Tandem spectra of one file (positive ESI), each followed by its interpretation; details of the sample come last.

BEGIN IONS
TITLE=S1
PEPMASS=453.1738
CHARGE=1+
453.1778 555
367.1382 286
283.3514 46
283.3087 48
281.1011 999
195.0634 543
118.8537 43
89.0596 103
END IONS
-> Ranked ion formulas (unconfirmed): C20H30NaO10+ (score 0.57, explains 80%). Top candidate: [M+Na]+ of C20H30O10. Assuming C20H30NaO10+: fragment formulas: 367.1382 C18H23O8+, 281.1011 C14H17O6+, 195.0634 C8H12NaO4+, 89.0596 C4H9O2+. Observed at 547 s.

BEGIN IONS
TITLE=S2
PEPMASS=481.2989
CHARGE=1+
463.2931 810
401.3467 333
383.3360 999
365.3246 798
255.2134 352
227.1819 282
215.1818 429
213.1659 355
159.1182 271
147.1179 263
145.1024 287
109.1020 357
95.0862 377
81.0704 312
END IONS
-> Tentative composition C27H45O5S+. Another ion of the same compound would help confirm this. Observed at 551 s.

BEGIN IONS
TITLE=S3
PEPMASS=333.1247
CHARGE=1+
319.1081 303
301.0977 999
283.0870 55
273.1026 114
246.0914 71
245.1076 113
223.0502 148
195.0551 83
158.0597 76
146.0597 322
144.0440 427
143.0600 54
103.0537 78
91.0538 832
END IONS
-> Neutral losses: CH4O to 301.0977, C2H4O2 to 273.1026. Small ions: 143.0600 C9H7N2+, 103.0537 C8H7+, 91.0538 C7H7+. Ranked ion formulas (unconfirmed): C20H17N2O3+ (score 0.23, explains 98%). Observed at 553 s.

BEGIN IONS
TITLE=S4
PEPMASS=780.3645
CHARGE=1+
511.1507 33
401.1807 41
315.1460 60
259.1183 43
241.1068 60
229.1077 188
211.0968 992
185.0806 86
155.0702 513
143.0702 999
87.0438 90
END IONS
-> Small ions: 155.0702 C8H11O3+, 143.0702 C7H11O3+, 87.0438 C4H7O2+. Observed at 556 s.

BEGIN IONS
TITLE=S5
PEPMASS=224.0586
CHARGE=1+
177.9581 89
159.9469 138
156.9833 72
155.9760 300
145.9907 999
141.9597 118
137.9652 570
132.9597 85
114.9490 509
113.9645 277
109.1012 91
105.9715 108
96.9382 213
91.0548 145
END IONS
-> Small ions: 91.0548 C7H7+. Observed at 557 s.

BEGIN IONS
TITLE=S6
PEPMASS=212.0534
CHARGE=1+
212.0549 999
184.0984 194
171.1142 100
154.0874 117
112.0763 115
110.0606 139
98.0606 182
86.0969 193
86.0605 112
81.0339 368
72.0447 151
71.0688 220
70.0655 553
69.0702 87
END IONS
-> Small ions: 112.0763 C6H10NO+, 110.0606 C6H8NO+, 98.0606 C5H8NO+, 86.0605 C4H8NO+, 81.0339 C5H5O+, 72.0447 C3H6NO+, 70.0655 C4H8N+. Observed at 563 s.

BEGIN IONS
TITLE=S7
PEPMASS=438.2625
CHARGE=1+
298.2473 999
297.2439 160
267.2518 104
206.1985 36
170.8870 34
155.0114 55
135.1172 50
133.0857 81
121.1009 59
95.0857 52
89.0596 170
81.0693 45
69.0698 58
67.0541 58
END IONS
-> Tentative composition C20H41NO7P+. Observed at 564 s.

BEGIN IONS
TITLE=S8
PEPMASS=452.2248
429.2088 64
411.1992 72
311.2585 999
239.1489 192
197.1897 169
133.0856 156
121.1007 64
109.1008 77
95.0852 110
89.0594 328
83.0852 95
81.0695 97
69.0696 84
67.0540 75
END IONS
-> Small ions: 121.1007 C9H13+, 109.1008 C8H13+, 95.0852 C7H11+, 89.0594 C4H9O2+, 83.0852 C6H11+, 81.0695 C6H9+, 69.0696 C5H9+, 67.0540 C5H7+. Ranked ion formulas (unconfirmed): C21H35NNaO8+ (score 0.10, explains 90%). Observed at 574 s.

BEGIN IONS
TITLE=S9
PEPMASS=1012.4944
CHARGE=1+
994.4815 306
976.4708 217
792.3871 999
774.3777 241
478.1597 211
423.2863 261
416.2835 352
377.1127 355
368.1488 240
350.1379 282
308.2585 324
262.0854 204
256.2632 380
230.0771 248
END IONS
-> Neutral losses: H2O to 994.4815, 2 H2O to 976.4708. Observed at 578 s.

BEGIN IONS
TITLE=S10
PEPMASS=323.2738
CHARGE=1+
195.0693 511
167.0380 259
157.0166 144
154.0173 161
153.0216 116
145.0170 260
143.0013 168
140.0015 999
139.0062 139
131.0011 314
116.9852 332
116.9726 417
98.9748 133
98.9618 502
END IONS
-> Unassigned. Observed at 578 s.

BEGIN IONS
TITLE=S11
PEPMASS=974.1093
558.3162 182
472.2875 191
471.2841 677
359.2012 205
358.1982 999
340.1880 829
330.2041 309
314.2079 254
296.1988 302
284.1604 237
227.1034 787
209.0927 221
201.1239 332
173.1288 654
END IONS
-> Small ions: 173.1288 C8H17N2O2+. Observed at 580 s.

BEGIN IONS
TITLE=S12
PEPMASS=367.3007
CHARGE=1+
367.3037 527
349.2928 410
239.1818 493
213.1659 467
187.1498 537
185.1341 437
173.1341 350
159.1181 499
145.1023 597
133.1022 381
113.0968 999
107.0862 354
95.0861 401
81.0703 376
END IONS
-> Small ions: 107.0862 C8H11+, 95.0861 C7H11+, 81.0703 C6H9+. Observed at 584 s.

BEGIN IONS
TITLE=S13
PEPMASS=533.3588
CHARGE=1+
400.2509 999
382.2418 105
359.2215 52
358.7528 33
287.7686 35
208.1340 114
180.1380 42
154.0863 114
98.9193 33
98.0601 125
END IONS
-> Small ions: 154.0863 C8H12NO2+, 98.0601 C5H8NO+. Ranked ion formulas (unconfirmed): C30H49N2O6+ (score 0.37, explains 74%). Observed at 586 s.

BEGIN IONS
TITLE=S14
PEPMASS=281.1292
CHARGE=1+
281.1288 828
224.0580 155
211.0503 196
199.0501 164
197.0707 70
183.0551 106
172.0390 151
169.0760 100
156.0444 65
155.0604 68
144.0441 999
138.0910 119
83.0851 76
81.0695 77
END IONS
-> Likely formula C17H16N2O2 ([M+H]+, ion C17H17N2O2+). Observed at 587 s.
Assigned peaks: 281.1288 C17H17N2O2+ (precursor); 224.0580 C13H8N2O2+•; 211.0503 C12H7N2O2+ (loss of C5H10); 199.0501 C11H7N2O2+ (loss of C6H10); 197.0707 C12H9N2O+ (loss of C5H8O); 183.0551 C11H7N2O+ (loss of C6H10O); 172.0390 C10H6NO2+; 169.0760 C11H9N2+; 156.0444 C10H6NO+; 155.0604 C10H7N2+; 144.0441 C9H6NO+; 138.0910 C8H12NO+; 83.0851 C6H11+; 81.0695 C6H9+

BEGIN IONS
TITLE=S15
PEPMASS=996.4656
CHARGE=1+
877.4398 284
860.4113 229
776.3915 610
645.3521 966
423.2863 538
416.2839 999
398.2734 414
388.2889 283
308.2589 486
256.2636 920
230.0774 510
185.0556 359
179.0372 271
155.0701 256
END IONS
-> Small ions: 155.0701 C8H11O3+. Observed at 593 s.

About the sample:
Organism or sample type: Burkholderia
Mass spectrometer: Orbitrap ID-X
Study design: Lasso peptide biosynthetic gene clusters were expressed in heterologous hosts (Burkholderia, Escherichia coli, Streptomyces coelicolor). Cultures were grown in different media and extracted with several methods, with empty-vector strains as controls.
Sample metadata: method: Orbitrap ID-X LC-MS/MS; extract: methanol pellet extraction; medium: 2S4G
Project: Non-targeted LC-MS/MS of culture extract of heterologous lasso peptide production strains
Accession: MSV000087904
